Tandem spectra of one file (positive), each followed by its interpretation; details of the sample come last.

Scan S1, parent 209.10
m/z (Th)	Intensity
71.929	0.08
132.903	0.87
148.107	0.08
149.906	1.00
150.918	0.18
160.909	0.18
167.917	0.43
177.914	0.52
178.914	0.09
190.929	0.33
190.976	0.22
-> Likely inorganic or metal-containing ion. Retention time: 3.7 min.

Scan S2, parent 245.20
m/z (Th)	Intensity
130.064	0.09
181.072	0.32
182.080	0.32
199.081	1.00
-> Likely inorganic or metal-containing ion. This scan alone may not settle the call. Retention time: 3.7 min.

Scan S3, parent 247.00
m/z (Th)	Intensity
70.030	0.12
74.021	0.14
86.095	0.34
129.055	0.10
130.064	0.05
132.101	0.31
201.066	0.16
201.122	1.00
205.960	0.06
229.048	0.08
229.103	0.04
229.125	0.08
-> Likely inorganic or metal-containing ion. This scan alone may not settle the call. Retention time: 3.7 min.

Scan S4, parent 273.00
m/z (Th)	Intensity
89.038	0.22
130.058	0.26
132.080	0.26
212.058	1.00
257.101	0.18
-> Likely inorganic or metal-containing ion. This scan alone may not settle the call. Retention time: 3.7 min.

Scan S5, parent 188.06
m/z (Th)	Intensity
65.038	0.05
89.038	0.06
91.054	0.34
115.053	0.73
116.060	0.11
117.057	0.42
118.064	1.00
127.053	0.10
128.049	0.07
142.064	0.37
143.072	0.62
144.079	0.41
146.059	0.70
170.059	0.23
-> Likely inorganic or metal-containing ion. This scan alone may not settle the call. Retention time: 3.7 min.

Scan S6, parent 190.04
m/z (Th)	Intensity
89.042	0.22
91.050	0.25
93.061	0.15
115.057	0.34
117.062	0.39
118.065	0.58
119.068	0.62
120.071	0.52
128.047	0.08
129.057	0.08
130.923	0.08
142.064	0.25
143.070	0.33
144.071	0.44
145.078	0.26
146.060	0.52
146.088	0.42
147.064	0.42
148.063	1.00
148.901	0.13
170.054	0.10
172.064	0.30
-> Likely inorganic or metal-containing ion. This scan alone may not settle the call. Retention time: 3.7 min.

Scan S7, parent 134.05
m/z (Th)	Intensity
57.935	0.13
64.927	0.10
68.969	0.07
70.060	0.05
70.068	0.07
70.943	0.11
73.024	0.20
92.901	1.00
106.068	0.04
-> Likely inorganic or metal-containing ion. This scan alone may not settle the call. Retention time: 3.7 min.

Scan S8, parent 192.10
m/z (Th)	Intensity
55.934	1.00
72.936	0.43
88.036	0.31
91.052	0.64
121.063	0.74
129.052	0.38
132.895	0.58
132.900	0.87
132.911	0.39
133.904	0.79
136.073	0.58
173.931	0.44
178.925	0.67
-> Likely inorganic or metal-containing ion. This scan alone may not settle the call. Retention time: 3.7 min.

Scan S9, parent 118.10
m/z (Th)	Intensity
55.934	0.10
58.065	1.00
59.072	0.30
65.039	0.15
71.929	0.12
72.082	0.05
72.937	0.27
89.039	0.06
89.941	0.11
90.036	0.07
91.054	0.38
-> Unknown. Retention time: 3.7 min.

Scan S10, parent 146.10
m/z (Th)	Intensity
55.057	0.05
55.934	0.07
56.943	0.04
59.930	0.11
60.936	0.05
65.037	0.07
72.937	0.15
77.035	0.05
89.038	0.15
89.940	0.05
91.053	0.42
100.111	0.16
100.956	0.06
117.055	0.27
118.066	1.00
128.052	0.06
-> Likely inorganic or metal-containing ion. This scan alone may not settle the call. Retention time: 3.7 min.

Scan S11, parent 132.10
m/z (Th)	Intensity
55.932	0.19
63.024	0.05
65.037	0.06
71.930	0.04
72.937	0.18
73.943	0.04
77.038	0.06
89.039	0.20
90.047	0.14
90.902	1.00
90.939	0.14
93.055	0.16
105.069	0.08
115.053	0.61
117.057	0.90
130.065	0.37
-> No confident match or formula. Retention time: 3.7 min.

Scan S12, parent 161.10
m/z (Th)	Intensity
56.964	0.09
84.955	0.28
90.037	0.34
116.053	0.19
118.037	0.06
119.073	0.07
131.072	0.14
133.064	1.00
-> Likely inorganic or metal-containing ion. This scan alone may not settle the call. Retention time: 3.7 min.

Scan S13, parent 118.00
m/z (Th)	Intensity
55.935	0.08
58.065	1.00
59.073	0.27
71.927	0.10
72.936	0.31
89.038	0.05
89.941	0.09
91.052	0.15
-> Likely inorganic or metal-containing ion. This scan alone may not settle the call. Retention time: 3.7 min.

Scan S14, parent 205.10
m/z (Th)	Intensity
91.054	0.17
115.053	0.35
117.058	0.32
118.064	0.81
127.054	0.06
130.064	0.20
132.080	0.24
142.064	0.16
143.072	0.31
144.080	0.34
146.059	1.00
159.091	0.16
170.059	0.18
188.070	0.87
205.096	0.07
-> Small ions: 127.054 C10H7+, 91.054 C7H7+. Commonly read as 91.054 (benzyl or tropylium), though other structures fit. Retention time: 3.7 min.

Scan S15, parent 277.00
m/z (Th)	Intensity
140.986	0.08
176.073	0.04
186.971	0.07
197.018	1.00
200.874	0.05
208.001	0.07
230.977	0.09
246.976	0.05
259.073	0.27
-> Likely inorganic or metal-containing ion. This scan alone may not settle the call. Retention time: 3.7 min.

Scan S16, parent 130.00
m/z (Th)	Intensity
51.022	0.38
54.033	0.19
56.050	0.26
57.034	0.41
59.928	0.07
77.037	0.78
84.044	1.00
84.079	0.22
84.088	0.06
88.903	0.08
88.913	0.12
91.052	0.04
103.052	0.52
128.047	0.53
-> Likely inorganic or metal-containing ion. This scan alone may not settle the call. Retention time: 3.7 min.

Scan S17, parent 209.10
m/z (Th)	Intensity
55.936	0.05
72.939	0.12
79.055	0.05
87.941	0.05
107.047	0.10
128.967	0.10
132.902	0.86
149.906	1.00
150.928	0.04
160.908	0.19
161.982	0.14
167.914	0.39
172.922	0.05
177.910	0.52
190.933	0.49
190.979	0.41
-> Likely inorganic or metal-containing ion. Retention time: 3.7 min.

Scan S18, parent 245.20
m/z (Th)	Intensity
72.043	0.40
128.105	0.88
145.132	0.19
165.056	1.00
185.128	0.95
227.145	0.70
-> Likely inorganic or metal-containing ion. This scan alone may not settle the call. Retention time: 3.7 min.

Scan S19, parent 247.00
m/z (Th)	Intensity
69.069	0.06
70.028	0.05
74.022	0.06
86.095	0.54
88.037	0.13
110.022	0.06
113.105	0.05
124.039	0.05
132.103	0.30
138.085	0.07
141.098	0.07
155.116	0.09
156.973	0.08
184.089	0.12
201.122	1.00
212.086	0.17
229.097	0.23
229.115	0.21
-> Likely inorganic or metal-containing ion. This scan alone may not settle the call. Retention time: 3.8 min.

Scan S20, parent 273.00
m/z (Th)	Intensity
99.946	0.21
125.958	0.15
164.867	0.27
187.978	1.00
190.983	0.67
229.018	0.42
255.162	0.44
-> Likely inorganic or metal-containing ion. This scan alone may not settle the call. Retention time: 3.8 min.

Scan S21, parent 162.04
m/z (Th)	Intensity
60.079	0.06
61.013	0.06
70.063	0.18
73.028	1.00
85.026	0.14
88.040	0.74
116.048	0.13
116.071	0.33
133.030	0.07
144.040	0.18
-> Small ions: 73.028 C3H5O2+. Retention time: 3.8 min.

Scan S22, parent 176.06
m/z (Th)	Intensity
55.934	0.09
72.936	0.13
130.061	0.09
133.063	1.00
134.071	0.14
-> Likely inorganic or metal-containing ion. This scan alone may not settle the call. Retention time: 3.8 min.

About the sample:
Organism or sample type: Mus musculus
Mass spectrometer: ABI Sciex 5600 TripleTOF
This injection: material: serum; treatment: none (chow diet); genotype: Ahr heterozygous (Ahr+/-); chromatography: Reversed phase; ACQUITY UPLC BEH C18 (100 x 2.1mm,1.7um)
Project: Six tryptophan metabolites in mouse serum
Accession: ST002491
